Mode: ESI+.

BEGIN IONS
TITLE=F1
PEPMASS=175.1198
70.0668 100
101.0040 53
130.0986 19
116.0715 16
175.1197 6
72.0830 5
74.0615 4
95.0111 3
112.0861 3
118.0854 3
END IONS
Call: [M+H]+ of C6H14N4O2, probably Arginine, NC(N)=NCCCC(N)C(=O)O. Much of the strong signal is not assigned to this ion. Retention time: 18 s.

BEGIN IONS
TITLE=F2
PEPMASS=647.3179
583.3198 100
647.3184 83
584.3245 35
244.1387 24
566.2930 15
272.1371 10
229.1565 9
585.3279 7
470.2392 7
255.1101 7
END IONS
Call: Ion formula probably C26H47N8O9S+. Retention time: 58 s.

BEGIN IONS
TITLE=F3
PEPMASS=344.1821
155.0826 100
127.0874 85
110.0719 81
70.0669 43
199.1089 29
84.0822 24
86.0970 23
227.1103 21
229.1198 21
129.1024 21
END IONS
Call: Ion formula probably C15H26N3O6+. (p = 0.54). Retention time: 49 s.
Fragment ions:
  m/z 229.1198 C10H17N2O4+
  m/z 199.1089 C9H15N2O3+
  m/z 155.0826 C7H11N2O2+
  m/z 129.1024 C6H13N2O+
  m/z 127.0874 C6H11N2O+
  m/z 110.0719 C5H8N3+
  m/z 86.0970 C5H12N+
  m/z 84.0822 C5H10N+

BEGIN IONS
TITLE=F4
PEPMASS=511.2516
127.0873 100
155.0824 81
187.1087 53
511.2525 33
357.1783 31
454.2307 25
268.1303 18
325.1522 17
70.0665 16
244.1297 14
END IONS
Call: [M+H]+ of C22H34N6O8; a weak lead is CC(NC(=O)C1CCCN1C(=O)CNC(=O)C1CC(O)CN1C(=O)C1CCCN1C(=O)CN)C(=O)O or something close to it. Likely class: Polypeptides. (p = 0.61). Retention time: 28 s.
Fragment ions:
  m/z 511.2525 C22H35N6O8+ precursor
  m/z 454.2307 C20H32N5O7+ (C2H3NO lost)
  m/z 357.1783 C15H25N4O6+
  m/z 325.1522 C14H21N4O5+
  m/z 268.1303 C12H18N3O4+
  m/z 187.1087 C8H15N2O3+
  m/z 155.0824 C7H11N2O2+
  m/z 127.0873 C6H11N2O+
  m/z 70.0665 C4H8N+
Candidates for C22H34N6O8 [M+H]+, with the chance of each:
  CC(NC(=O)C1CCCN1C(=O)CNC(=O)C1CC(O)CN1C(=O)C1CCCN1C(=O)CN)C(=O)O: 0.61
  none of these: 0.39

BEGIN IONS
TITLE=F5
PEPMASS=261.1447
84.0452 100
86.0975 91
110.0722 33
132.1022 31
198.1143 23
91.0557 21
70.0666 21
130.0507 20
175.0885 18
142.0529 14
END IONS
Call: [M+H]+ of C11H20N2O5; a weak lead is gamma-Glutamylleucine, CC(C)CC(NC(=O)CCC(N)C(=O)O)C(=O)O or something close to it. Likely class: Carboxylic acids and derivatives. (p = 0.56). Retention time: 66 s.
Fragment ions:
  m/z 198.1143 C10H16NO3+ (CH5NO2 lost)
  m/z 175.0885 C10H11N2O+ (CH10O4 lost)
  m/z 142.0529 C9H6N2+•
  m/z 132.1022 C6H14NO2+
  m/z 130.0507 C5H8NO3+
  m/z 91.0557 C7H7+
  m/z 86.0975 C5H12N+
  m/z 84.0452 C4H6NO+
Candidates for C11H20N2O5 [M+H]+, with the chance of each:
  gamma-Glutamylleucine, CC(C)CC(NC(=O)CCC(N)C(=O)O)C(=O)O: 0.37
  gamma-Glu-Ile, CCC(C)C(NC(=O)CCC(N)C(=O)O)C(=O)O: 0.27
  Glu-Leu, CC(C)CC(NC(=O)C(N)CCC(=O)O)C(=O)O: 0.10
  none of these: 0.26

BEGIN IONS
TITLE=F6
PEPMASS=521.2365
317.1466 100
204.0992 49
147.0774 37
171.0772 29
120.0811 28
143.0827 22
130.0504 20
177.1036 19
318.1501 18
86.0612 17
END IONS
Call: C23H33N6O8+; most likely C23H32N6O8 as [M+H]+. No structure assigned. (p = 0.82). Retention time: 77 s.
Fragment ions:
  m/z 317.1466 C12H21N4O6+
  m/z 204.0992 C7H14N3O4+
  m/z 177.1036 C10H13N2O+
  m/z 171.0772 C7H11N2O3+
  m/z 147.0774 C5H11N2O3+
  m/z 143.0827 C6H11N2O2+
  m/z 130.0504 C5H8NO3+
  m/z 120.0811 C8H10N+
  m/z 86.0612 C4H8NO+
Candidates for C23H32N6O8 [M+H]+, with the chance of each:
  NCC(=O)NC(Cc1ccccc1)C(=O)N1CC(O)CC1C(=O)NCC(=O)NC(CCC(N)=O)C(=O)O (in silico): 0.21
  none of these: 0.79

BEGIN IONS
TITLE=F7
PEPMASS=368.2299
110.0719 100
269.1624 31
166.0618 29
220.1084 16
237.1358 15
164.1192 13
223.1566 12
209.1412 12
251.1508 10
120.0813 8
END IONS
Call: [M+H]+ of C17H29N5O4; a weak lead is CC(C)CC(NC(=O)C(Cc1cnc[nH]1)NC(=O)C(N)C(C)C)C(=O)O or something close to it. Likely class: Polypeptides. (p = 0.52). Retention time: 81 s.
Fragment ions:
  m/z 269.1624 C12H21N4O3+ (C5H9NO lost)
  m/z 251.1508 C12H19N4O2+
  m/z 237.1358 C11H17N4O2+
  m/z 223.1566 C11H19N4O+
  m/z 220.1084 C11H14N3O2+
  m/z 209.1412 C10H17N4O+
  m/z 166.0618 C7H8N3O2+
  m/z 164.1192 C9H14N3+
  m/z 120.0813 C8H10N+
  m/z 110.0719 C5H8N3+
Candidates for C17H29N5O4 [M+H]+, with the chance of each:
  CCC(C)C(NC(=O)C(Cc1cnc[nH]1)NC(=O)C(N)C(C)C)C(=O)O: 0.12
  CC(C)CC(NC(=O)C(Cc1cnc[nH]1)NC(=O)C(N)C(C)C)C(=O)O: 0.12
  none of these: 0.76

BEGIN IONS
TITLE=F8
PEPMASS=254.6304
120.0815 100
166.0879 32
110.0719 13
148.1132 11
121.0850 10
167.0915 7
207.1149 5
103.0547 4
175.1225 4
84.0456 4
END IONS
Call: No annotation. Retention time: 45 s.

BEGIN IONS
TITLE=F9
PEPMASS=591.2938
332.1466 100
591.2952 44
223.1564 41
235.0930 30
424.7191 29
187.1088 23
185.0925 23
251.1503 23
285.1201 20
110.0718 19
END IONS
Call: Low-mass fragments fit 110.0718 C5H8N3+. Possible markers: 110.0718 (histidine immonium). Retention time: 80 s.

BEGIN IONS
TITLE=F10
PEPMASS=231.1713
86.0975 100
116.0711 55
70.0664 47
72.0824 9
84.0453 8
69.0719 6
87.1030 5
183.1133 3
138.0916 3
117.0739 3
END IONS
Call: C11H23N2O3+; most likely C11H22N2O3 as [M+H]+. No structure assigned. Likely class: Carboxylic acids and derivatives. This scan alone may not settle the call. (p = 0.92). Retention time: 51 s.
Fragment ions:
  m/z 116.0711 C5H10NO2+
  m/z 86.0975 C5H12N+
  m/z 84.0453 C4H6NO+
  m/z 70.0664 C4H8N+

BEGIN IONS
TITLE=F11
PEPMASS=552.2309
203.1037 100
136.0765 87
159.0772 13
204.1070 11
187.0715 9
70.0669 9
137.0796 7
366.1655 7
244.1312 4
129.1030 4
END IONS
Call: [M+H]+ of C24H33N5O10; a weak lead is CC(NC(=O)C(N)CC(=O)O)C(=O)NC(Cc1ccc(O)cc1)C(=O)N1CCCC1C(=O)NC(CO)C(=O)O or something close to it. Likely class: Polypeptides. (p = 0.53). Retention time: 56 s.
Fragment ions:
  m/z 244.1312 C10H18N3O4+
  m/z 203.1037 C8H15N2O4+
  m/z 159.0772 C6H11N2O3+
  m/z 136.0765 C8H10NO+
Candidates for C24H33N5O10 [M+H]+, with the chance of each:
  CC(NC(=O)C(N)CC(=O)O)C(=O)NC(Cc1ccc(O)cc1)C(=O)N1CCCC1C(=O)NC(CO)C(=O)O: 0.53
  none of these: 0.47

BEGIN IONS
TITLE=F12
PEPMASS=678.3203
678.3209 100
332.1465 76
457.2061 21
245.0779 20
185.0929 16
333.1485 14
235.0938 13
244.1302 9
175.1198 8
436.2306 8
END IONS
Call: Tentative formulas, best first: C40H44N3O7+ 0.28. Retention time: 63 s.

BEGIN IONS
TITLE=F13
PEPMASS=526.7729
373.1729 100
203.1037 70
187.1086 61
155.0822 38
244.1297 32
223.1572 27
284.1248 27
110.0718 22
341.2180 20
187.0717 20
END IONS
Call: Low-mass fragments fit 110.0718 C5H8N3+. Possible markers: 110.0718 (histidine immonium). Retention time: 60 s.

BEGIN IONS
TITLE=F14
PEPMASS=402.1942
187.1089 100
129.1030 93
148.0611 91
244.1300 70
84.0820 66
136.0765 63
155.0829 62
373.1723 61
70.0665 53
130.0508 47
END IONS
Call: Low-mass fragments fit 155.0829 C7H11N2O2+, 136.0765 C8H10NO+, 130.0508 C5H8NO3+, 129.1030 C6H13N2O+, 84.0820 C5H10N+. Possible markers: 136.0765 (tyrosine immonium), 84.0820 (lysine or pipecolate immonium). Retention time: 44 s.

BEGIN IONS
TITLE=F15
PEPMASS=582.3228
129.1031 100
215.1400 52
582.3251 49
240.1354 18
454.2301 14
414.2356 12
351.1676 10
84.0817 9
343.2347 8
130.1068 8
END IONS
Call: C26H44N7O8+; most likely C26H43N7O8 as [M+H]+. No structure assigned. (p = 0.83). Retention time: 44 s.
Fragment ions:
  m/z 582.3251 C26H44N7O8+ precursor
  m/z 414.2356 C18H32N5O6+
  m/z 351.1676 C16H23N4O5+
  m/z 240.1354 C11H18N3O3+
  m/z 215.1400 C10H19N2O3+
  m/z 129.1031 C6H13N2O+
  m/z 84.0817 C5H10N+
Candidates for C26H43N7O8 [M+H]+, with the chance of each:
  CC(C)C(NC(=O)C1CCCN1C(=O)C(CCCCN)NC(=O)C(CCC(N)=O)NC(=O)C1CCC(=O)N1)C(=O)O (in silico): 0.14
  none of these: 0.86

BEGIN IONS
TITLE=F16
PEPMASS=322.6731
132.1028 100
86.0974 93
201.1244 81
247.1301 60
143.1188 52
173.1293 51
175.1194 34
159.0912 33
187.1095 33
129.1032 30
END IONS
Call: Low-mass fragments fit 86.0974 C5H12N+. Possible markers: 86.0974 (leucine or isoleucine immonium). Retention time: 40 s.

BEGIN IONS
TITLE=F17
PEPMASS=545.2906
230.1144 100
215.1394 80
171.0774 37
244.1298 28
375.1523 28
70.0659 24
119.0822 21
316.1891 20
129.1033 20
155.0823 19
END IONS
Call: Low-mass fragments fit 171.0774 C7H11N2O3+, 155.0823 C7H11N2O2+, 129.1033 C6H13N2O+, 119.0822 C4H11N2O2+, 70.0659 C4H8N+. Possible markers: 70.0659 (proline immonium). Retention time: 70 s.

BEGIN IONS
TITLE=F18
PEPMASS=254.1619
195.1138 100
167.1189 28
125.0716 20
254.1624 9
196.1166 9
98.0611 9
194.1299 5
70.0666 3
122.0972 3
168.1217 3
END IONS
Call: [M+H]+ of C11H19N5O2; a weak lead is Verpacamide A, NC(N)=NCCCC1NC(=O)C2CCCN2C1=O or something close to it. Likely class: Carboxylic acids and derivatives. (p = 0.68). Retention time: 22 s.
Fragment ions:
  m/z 254.1624 C11H20N5O2+ precursor
  m/z 195.1138 C10H15N2O2+ (CH5N3 lost)
  m/z 194.1299 C10H16N3O+ (CH4N2O lost)
  m/z 167.1189 C9H15N2O+ (C2H5N3O lost)
  m/z 125.0716 C6H9N2O+
  m/z 98.0611 C5H8NO+
Candidates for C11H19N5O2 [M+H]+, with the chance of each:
  Verpacamide A, NC(N)=NCCCC1NC(=O)C2CCCN2C1=O: 0.68
  none of these: 0.32

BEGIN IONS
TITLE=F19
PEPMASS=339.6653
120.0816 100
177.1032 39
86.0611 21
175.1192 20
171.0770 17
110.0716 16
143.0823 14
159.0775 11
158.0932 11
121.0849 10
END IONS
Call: Low-mass fragments fit 120.0816 C8H10N+, 110.0716 C5H8N3+, 86.0611 C4H8NO+. Possible markers: 120.0816 (phenylalanine immonium), 110.0716 (histidine immonium). Retention time: 65 s.

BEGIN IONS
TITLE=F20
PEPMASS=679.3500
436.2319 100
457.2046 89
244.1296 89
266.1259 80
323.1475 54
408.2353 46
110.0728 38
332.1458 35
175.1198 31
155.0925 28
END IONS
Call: Not annotated. Retention time: 60 s.

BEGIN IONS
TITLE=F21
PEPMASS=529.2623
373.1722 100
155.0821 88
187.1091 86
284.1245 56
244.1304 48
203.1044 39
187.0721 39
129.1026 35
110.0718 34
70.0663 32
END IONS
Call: C22H37N6O9+; most likely C22H36N6O9 as [M+H]+. No structure assigned. (p = 0.85). Retention time: 62 s.
Fragment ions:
  m/z 284.1245 C10H16N6O4+•
  m/z 244.1304 C10H18N3O4+
  m/z 187.1091 C8H15N2O3+
  m/z 187.0721 C7H11N2O4+
  m/z 155.0821 C7H11N2O2+
  m/z 129.1026 C6H13N2O+
  m/z 110.0718 C5H8N3+
  m/z 70.0663 C4H8N+

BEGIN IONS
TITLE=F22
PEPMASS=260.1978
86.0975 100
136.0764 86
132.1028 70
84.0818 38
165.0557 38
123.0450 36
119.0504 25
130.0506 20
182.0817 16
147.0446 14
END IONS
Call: Ion formula probably C12H26N3O3+. Likely class: Carboxylic acids and derivatives. (p = 0.62). Retention time: 20 s.
Fragment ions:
  m/z 136.0764 C8H10NO+
  m/z 132.1028 C6H14NO2+
  m/z 130.0506 C5H8NO3+
  m/z 123.0450 C7H7O2+
  m/z 119.0504 C8H7O+
  m/z 86.0975 C5H12N+
  m/z 84.0818 C5H10N+

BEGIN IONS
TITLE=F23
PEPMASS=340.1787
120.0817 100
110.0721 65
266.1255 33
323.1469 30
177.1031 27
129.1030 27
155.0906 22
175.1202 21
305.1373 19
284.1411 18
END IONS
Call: Low-mass fragments fit 129.1030 C6H13N2O+, 120.0817 C8H10N+, 110.0721 C5H8N3+. Possible markers: 120.0817 (phenylalanine immonium), 110.0721 (histidine immonium). Retention time: 60 s.

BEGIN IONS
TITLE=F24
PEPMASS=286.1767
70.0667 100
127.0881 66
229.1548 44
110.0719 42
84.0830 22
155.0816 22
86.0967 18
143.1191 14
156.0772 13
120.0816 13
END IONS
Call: C13H24N3O4+; most likely C13H23N3O4 as [M+H]+. No structure assigned. (p = 0.92). Retention time: 78 s.
Fragment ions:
  m/z 156.0772 C6H10N3O2+
  m/z 155.0816 C7H11N2O2+
  m/z 143.1191 C7H15N2O+
  m/z 127.0881 C6H11N2O+
  m/z 120.0816 C8H10N+
  m/z 110.0719 C5H8N3+
  m/z 86.0967 C5H12N+
Candidates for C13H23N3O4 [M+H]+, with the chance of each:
  Gly-Pro-Ile, CCC(C)C(NC(=O)C1CCCN1C(=O)CN)C(=O)O: 0.15
  Gly-Pro-Leu, CC(C)CC(NC(=O)C1CCCN1C(=O)CN)C(=O)O: 0.10
  none of these: 0.75

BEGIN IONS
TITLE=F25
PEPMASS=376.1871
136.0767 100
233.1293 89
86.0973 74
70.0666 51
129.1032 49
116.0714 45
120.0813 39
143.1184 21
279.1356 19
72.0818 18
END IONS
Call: [M+H]+ of C19H25N3O5; a weak lead is Pro-Tyr-Pro, O=C(NC(Cc1ccc(O)cc1)C(=O)N1CCCC1C(=O)O)C1CCCN1 or something close to it. (p = 0.52). Retention time: 73 s.
Fragment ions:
  m/z 279.1356 C14H19N2O4+ (C5H7NO lost)
  m/z 233.1293 C13H17N2O2+
  m/z 143.1184 C7H15N2O+
  m/z 136.0767 C8H10NO+
  m/z 129.1032 C6H13N2O+
  m/z 120.0813 C8H10N+
  m/z 116.0714 C5H10NO2+
  m/z 86.0973 C5H12N+
  m/z 72.0818 C4H10N+
Candidates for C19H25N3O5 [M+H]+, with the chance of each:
  Pro-Tyr-Pro, O=C(NC(Cc1ccc(O)cc1)C(=O)N1CCCC1C(=O)O)C1CCCN1: 0.32
  Tyr-Pro-Pro, NC(Cc1ccc(O)cc1)C(=O)N1CCCC1C(=O)N1CCCC1C(=O)O: 0.04
  none of these: 0.64

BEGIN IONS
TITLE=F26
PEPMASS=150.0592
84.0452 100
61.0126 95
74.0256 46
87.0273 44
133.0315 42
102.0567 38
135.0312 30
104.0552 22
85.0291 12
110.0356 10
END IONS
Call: The ion is C5H12NO2S+. This scan alone may not settle the call. Retention time: 19 s.

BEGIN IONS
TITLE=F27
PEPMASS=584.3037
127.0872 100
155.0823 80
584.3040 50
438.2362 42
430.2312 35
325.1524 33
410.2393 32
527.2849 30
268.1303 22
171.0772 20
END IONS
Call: C25H42N7O9+; most likely C25H41N7O9 as [M+H]+. No structure assigned. (p = 0.81). Retention time: 89 s.
Fragment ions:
  m/z 584.3040 C25H42N7O9+ precursor
  m/z 527.2849 C23H39N6O8+ (C2H3NO lost)
  m/z 438.2362 C20H32N5O6+
  m/z 430.2312 C18H32N5O7+
  m/z 268.1303 C12H18N3O4+
  m/z 171.0772 C7H11N2O3+
  m/z 155.0823 C7H11N2O2+
  m/z 127.0872 C6H11N2O+

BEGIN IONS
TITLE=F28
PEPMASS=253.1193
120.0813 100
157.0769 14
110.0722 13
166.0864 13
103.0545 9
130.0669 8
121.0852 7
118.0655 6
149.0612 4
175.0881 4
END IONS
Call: [M+H]+ of C12H16N2O4; a weak lead is Ser-phe, NC(CO)C(=O)NC(Cc1ccccc1)C(=O)O or something close to it. Likely class: Carboxylic acids and derivatives. (p = 0.60). Retention time: 47 s.
Fragment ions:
  m/z 175.0881 C10H11N2O+ (C2H6O3 lost)
  m/z 166.0864 C9H12NO2+ (C3H5NO2 lost)
  m/z 157.0769 C10H9N2+ (C2H8O4 lost)
  m/z 149.0612 C9H9O2+
  m/z 130.0669 C9H8N+
  m/z 120.0813 C8H10N+
  m/z 118.0655 C8H8N+
  m/z 103.0545 C8H7+
Candidates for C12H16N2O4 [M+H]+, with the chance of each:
  Ser-phe, NC(CO)C(=O)NC(Cc1ccccc1)C(=O)O: 0.26
  H-Phe-Ser-OH, NC(Cc1ccccc1)C(=O)NC(CO)C(=O)O: 0.06
  none of these: 0.68

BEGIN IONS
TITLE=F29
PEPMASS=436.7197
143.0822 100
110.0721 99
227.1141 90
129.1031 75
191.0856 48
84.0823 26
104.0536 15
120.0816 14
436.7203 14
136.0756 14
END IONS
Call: Low-mass fragments fit 143.0822 C6H11N2O2+, 129.1031 C6H13N2O+, 120.0816 C8H10N+, 110.0721 C5H8N3+. Possible markers: 110.0721 (histidine immonium). Retention time: 71 s.

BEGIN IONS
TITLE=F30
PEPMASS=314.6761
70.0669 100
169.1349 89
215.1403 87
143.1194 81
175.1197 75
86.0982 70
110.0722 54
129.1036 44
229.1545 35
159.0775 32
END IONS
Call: Low-mass fragments fit 110.0722 C5H8N3+. Possible markers: 110.0722 (histidine immonium). Retention time: 76 s.

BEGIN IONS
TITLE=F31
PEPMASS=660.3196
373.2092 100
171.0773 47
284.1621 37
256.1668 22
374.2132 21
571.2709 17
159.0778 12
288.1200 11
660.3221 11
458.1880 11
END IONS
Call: Ion formula probably C27H46N7O12+. (p = 0.52). Retention time: 78 s.
Fragment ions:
  m/z 660.3221 C27H46N7O12+ precursor
  m/z 458.1880 C13H28N7O11+
  m/z 288.1200 C11H18N3O6+
  m/z 284.1621 C13H22N3O4+
  m/z 256.1668 C12H22N3O3+
  m/z 171.0773 C7H11N2O3+
  m/z 159.0778 C6H11N2O3+

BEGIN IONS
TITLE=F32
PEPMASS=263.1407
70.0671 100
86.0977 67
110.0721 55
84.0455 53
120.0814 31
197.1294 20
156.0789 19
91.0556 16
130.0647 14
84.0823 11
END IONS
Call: The ion is C14H19N2O3+. Likely class: Carboxylic acids and derivatives. This scan alone may not settle the call. (p = 0.95). Retention time: 75 s.
Fragment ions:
  m/z 197.1294 C10H17N2O2+ (C4H2O lost)
  m/z 120.0814 C8H10N+
  m/z 91.0556 C7H7+
  m/z 86.0977 C5H12N+
  m/z 84.0455 C4H6NO+

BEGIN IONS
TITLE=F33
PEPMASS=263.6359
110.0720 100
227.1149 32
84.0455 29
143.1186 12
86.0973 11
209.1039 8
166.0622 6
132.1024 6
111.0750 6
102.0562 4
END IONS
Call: No confident match or formula. Retention time: 43 s.

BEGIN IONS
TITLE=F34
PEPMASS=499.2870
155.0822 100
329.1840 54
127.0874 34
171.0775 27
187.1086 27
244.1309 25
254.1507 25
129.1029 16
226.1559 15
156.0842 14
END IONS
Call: Ion formula probably C22H39N6O7+. (p = 0.67). Retention time: 81 s.
Fragment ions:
  m/z 329.1840 C14H25N4O5+
  m/z 254.1507 C12H20N3O3+
  m/z 244.1309 C10H18N3O4+
  m/z 226.1559 C11H20N3O2+
  m/z 187.1086 C8H15N2O3+
  m/z 171.0775 C7H11N2O3+
  m/z 155.0822 C7H11N2O2+
  m/z 129.1029 C6H13N2O+
  m/z 127.0874 C6H11N2O+

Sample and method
Organism or sample type: Akkermansia muciniphila
Instrument: impact HD
Study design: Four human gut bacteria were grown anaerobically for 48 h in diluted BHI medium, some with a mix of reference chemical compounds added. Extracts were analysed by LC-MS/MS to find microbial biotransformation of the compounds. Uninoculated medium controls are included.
Extract: methanol-water (1:1)
Strain: ATCC BAA-835
Setting: anaerobic
Material: bacterial culture
Medium: diluted BHI
Treatment: reference chemical compound mix
Time: 48 h
Project: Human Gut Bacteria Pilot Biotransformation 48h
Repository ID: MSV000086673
